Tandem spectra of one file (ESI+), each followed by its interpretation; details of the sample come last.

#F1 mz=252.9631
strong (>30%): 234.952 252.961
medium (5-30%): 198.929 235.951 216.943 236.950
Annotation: Reads as inorganic or metal-containing ion. RT = 0.8 min

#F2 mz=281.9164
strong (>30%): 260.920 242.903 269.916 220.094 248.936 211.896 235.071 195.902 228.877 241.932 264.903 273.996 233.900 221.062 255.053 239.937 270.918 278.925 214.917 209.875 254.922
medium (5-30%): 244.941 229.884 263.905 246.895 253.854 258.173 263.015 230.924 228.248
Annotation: Reads as inorganic or metal-containing ion. This scan alone may not settle the call. RT = 0.8 min

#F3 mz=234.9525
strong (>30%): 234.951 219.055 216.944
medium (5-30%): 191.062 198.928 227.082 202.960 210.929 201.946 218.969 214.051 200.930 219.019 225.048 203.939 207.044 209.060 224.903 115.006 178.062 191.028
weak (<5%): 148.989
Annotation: Reads as inorganic or metal-containing ion. This scan alone may not settle the call. RT = 0.9 min

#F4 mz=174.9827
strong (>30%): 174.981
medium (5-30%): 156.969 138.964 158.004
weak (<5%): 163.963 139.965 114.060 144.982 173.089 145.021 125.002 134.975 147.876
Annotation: Reads as inorganic or metal-containing ion. This scan alone may not settle the call. RT = 0.9 min

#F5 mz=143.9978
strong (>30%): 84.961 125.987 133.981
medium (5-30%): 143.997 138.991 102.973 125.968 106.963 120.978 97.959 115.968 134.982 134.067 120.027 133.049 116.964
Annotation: Reads as inorganic or metal-containing ion. RT = 0.9 min

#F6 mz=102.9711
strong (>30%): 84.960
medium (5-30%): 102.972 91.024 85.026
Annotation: Reads as inorganic or metal-containing ion. This scan alone may not settle the call. RT = 0.9 min

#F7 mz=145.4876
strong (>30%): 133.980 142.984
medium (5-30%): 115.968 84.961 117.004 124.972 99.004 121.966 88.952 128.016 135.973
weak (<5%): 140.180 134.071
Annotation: Reads as inorganic or metal-containing ion. RT = 0.9 min

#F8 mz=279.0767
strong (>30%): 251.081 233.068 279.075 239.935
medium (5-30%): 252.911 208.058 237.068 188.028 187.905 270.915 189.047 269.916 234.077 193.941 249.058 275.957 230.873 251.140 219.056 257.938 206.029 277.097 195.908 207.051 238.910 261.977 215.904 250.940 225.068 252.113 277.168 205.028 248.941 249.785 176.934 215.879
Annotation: Best ion formula, uncertain: C16H11N2O3+. RT = 1.0 min

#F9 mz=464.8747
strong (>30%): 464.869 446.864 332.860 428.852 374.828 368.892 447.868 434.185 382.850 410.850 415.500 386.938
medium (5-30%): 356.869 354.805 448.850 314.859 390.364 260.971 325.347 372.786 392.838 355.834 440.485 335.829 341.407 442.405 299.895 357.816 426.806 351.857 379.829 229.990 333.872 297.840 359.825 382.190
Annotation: Neutral losses: H2O to 446.864, 2 H2O to 428.852, C5H7NO3 to 335.829. RT = 1.0 min

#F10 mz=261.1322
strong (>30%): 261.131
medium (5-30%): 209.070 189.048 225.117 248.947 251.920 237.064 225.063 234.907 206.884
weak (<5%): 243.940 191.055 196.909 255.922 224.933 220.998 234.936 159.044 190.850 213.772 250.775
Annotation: Best ion formula, uncertain: C10H22NaO6+. This ion alone may not settle the call. RT = 1.0 min

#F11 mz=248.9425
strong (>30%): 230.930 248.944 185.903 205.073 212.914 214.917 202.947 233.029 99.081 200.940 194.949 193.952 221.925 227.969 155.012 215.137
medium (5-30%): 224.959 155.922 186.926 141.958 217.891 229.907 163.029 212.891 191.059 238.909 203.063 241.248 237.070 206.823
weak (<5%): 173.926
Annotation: Neutral losses: H2O to 230.930, CH4S to 200.940. RT = 1.0 min

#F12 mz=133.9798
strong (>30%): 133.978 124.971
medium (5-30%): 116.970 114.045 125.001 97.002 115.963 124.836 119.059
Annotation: Reads as inorganic or metal-containing ion. This scan alone may not settle the call. RT = 1.0 min

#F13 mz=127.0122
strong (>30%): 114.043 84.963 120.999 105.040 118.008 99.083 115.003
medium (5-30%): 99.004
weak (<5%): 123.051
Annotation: Reads as inorganic or metal-containing ion. This scan alone may not settle the call. RT = 1.0 min

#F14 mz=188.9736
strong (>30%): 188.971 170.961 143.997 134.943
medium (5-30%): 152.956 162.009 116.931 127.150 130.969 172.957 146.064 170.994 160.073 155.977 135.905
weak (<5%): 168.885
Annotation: Reads as inorganic or metal-containing ion. RT = 1.0 min

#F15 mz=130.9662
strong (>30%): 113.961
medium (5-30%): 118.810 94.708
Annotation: Reads as inorganic or metal-containing ion. This scan alone may not settle the call. RT = 1.0 min

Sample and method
Organism or sample type: Homo sapiens
Acquired on: maXis
Material: facial skin swab
Extract: ethanol-water 1:1
Clinical group: healthy
Method: C18 reverse phase, ESI positive, maXis
Data set: Shiseido skin samples
Keywords: skin, beauty products
